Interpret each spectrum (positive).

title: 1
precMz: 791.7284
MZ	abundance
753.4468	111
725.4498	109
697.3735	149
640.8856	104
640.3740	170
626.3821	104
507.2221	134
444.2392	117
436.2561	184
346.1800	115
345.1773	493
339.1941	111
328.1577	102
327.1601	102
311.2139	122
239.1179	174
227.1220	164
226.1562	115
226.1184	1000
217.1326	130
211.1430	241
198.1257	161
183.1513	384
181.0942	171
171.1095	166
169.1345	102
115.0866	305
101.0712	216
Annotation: Small ions: 115.0866 C5H11N2O+, 101.0712 C4H9N2O+. tR 4.9 min.

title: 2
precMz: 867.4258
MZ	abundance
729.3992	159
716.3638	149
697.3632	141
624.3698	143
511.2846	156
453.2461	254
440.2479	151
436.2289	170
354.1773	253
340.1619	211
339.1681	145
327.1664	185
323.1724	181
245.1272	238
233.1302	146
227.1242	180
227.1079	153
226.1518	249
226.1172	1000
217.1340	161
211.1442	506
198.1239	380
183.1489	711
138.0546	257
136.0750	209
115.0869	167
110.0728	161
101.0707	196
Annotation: Small ions: 115.0869 C5H11N2O+, 101.0707 C4H9N2O+. tR 5.0 min.

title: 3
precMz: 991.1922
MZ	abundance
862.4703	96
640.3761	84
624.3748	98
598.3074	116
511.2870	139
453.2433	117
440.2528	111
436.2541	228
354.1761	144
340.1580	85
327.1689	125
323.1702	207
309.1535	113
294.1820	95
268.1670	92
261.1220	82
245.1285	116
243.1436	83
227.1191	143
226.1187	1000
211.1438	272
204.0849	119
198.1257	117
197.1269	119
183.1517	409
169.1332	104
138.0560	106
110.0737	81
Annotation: Unassigned. tR 5.0 min.

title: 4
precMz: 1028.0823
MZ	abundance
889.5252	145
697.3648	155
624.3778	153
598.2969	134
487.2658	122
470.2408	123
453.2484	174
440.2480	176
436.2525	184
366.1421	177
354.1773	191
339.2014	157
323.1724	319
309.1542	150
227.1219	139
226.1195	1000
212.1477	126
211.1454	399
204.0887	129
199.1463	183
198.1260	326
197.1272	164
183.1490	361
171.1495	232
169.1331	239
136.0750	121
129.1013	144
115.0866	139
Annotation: Small ions: 171.1495 C9H19N2O+, 115.0866 C5H11N2O+. tR 5.0 min.

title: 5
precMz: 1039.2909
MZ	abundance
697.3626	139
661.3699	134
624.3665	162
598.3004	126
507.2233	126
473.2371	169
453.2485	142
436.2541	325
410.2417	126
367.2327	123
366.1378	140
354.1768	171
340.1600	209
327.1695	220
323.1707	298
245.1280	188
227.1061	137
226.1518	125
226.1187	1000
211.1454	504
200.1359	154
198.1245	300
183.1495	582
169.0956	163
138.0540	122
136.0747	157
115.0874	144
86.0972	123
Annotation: Small ions: 115.0874 C5H11N2O+, 86.0972 C5H12N+. tR 5.0 min.

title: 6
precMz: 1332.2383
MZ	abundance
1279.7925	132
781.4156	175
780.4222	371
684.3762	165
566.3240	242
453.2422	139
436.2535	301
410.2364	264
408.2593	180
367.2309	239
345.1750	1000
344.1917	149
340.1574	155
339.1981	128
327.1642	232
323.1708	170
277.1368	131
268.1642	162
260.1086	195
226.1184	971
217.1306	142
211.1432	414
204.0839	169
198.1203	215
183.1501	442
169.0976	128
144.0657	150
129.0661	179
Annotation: Small ions: 144.0657 C6H10NO3+, 129.0661 C5H9N2O2+. tR 5.1 min.

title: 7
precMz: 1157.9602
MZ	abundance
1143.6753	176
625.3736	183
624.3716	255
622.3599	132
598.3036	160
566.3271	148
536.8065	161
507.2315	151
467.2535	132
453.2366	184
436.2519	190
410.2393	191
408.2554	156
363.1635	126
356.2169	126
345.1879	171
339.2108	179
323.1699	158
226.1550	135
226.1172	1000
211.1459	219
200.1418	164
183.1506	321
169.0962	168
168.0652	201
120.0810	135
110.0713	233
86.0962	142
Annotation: Small ions: 120.0810 C8H10N+, 110.0713 C5H8N3+, 86.0962 C5H12N+. Possible markers: 110.0713 (histidine immonium). tR 5.3 min.

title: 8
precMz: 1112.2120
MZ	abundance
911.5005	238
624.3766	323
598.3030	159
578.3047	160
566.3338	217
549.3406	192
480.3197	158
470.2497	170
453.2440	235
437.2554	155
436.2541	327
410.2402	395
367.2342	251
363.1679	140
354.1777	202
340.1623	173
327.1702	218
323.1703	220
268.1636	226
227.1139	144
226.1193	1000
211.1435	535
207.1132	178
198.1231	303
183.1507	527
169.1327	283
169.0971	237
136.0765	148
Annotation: Small ions: 136.0765 C8H10NO+. tR 5.4 min.

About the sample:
Source: Homo sapiens
Instrument: maXis
Run details: material: breast milk; extract: methanol-water (4:1); clinical group: healthy; method: positive ESI, C18 RP-UPLC, maXis Impact, 10 uL injection
Tags: breast milk, GNPS, SEED CMI
Accession: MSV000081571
